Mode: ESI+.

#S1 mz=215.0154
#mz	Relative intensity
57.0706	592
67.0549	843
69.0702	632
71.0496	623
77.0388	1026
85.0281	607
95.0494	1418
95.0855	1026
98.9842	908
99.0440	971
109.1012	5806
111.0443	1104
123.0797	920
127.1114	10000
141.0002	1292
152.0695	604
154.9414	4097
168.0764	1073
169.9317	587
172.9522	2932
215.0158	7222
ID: Best ion formula, uncertain: C6H8NaO7+. Much of the strong signal is not assigned to this ion. tR 2.3 min.

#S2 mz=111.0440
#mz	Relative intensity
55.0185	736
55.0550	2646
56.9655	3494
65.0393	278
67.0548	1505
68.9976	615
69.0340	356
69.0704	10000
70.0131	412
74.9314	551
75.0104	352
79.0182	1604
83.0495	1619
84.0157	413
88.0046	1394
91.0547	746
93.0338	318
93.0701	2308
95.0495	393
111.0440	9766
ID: Likely formula C6H6O2 ([M+H]+, ion C6H7O2+). tR 2.4 min.

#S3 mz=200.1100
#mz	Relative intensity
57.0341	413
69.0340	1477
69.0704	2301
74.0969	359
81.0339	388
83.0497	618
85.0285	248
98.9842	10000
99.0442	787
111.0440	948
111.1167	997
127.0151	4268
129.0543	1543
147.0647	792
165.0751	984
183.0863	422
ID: Low-mass fragments fit 111.1167 C8H15+, 83.0497 C5H7O+, 69.0704 C5H9+, 69.0340 C4H5O+. No formula scored well. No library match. tR 2.4 min.

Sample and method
Organisms in the study include: Bacteria, Fungi
MS platform: Q Exactive Plus
Material: building material coupon swab
Setting: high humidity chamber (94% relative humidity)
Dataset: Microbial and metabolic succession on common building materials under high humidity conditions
Tags: metabolomics, built environment
